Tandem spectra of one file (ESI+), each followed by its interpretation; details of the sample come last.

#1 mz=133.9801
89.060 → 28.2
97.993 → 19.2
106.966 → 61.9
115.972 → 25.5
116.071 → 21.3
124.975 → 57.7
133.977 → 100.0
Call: Likely inorganic or metal-containing ion. This scan alone may not settle the call. (p = 0.74). Observed at 1.7 min.

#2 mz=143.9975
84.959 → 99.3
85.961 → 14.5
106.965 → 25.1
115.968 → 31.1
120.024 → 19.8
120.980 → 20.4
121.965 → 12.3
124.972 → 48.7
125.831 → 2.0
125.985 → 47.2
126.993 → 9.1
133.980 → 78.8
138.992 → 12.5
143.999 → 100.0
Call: Likely inorganic or metal-containing ion. (p = 0.80). Observed at 1.7 min.

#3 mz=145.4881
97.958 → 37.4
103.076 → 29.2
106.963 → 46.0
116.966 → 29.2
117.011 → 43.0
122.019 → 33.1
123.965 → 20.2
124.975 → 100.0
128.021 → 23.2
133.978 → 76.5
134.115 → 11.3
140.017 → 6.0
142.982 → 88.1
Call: Likely inorganic or metal-containing ion. This scan alone may not settle the call. (p = 0.53). Observed at 1.8 min.

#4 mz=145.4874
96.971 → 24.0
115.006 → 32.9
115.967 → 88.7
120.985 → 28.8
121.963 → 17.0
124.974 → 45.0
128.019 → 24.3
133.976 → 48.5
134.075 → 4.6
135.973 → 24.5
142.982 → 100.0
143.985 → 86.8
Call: Likely inorganic or metal-containing ion. This scan alone may not settle the call. (p = 0.72). Observed at 1.9 min.

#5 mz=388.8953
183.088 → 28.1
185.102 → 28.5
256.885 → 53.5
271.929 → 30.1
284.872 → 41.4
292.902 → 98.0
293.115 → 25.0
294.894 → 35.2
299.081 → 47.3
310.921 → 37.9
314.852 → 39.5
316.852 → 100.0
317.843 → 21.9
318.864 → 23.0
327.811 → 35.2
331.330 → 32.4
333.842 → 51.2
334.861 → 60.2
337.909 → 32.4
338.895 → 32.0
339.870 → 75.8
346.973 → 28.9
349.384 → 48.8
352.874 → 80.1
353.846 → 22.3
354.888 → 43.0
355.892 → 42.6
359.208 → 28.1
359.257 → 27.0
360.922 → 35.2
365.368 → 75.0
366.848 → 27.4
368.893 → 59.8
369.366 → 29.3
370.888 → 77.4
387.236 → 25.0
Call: Losses from the precursor: 2 H2O to 352.874, 3 H2O to 334.861. Observed at 1.6 min.

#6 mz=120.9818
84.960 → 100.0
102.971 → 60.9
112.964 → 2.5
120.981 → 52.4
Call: Likely inorganic or metal-containing ion. This scan alone may not settle the call. (p = 0.77). Observed at 1.9 min.

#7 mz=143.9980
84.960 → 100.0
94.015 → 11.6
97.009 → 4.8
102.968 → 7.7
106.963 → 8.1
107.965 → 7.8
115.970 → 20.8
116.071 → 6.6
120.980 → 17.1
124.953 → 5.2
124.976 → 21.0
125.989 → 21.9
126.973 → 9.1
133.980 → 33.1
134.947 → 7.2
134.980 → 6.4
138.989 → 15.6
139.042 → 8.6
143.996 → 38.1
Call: Likely inorganic or metal-containing ion. (p = 0.80). Observed at 1.8 min.

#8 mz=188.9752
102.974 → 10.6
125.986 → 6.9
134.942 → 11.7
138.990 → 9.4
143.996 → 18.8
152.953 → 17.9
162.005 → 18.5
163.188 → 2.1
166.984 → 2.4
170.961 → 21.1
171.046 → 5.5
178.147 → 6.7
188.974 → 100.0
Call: Likely inorganic or metal-containing ion. (p = 0.80). Observed at 1.6 min.

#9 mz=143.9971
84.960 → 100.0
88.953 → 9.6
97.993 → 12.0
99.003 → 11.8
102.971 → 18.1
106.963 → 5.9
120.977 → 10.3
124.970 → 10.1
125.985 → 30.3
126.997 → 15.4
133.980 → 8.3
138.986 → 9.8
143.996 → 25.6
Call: Likely inorganic or metal-containing ion. (p = 0.80). Observed at 1.9 min.

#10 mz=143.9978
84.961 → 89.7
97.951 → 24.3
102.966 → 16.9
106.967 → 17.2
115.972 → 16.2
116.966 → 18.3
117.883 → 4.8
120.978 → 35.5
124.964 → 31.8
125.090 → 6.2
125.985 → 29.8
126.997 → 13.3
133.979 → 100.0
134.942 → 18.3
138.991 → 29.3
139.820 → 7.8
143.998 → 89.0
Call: Likely inorganic or metal-containing ion. (p = 0.80). Observed at 1.6 min.

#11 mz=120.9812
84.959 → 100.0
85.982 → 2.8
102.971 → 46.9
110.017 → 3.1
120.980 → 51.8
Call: Losses from the precursor: H2O to 102.971, 2 H2O to 84.959. Observed at 1.6 min.

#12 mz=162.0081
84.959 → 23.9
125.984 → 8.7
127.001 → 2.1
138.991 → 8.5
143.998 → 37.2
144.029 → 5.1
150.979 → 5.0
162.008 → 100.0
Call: Likely inorganic or metal-containing ion. (p = 0.80). Observed at 1.6 min.

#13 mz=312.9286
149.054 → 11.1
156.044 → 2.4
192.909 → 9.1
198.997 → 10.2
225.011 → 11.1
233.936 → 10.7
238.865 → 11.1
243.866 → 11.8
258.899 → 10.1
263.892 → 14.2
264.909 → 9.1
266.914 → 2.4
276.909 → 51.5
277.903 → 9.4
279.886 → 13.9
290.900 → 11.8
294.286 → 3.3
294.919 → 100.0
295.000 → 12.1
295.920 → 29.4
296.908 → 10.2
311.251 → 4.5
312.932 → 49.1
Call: Likely inorganic or metal-containing ion. This scan alone may not settle the call. (p = 0.59). Observed at 1.5 min.

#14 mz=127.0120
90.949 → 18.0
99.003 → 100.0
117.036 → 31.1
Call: Likely inorganic or metal-containing ion. This scan alone may not settle the call. (p = 0.76). Observed at 1.7 min.

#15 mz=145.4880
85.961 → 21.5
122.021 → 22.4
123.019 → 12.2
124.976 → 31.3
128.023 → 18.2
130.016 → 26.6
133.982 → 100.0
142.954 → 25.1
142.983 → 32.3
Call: Likely inorganic or metal-containing ion. This scan alone may not settle the call. (p = 0.72). Observed at 1.9 min.

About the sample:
Organism or sample type: Homo sapiens
Instrument: maXis
Sample: extract: ethanol-water 1:1; clinical group: healthy; material: facial skin swab; method: C18 reverse phase, ESI positive, maXis
Project: Shiseido skin samples
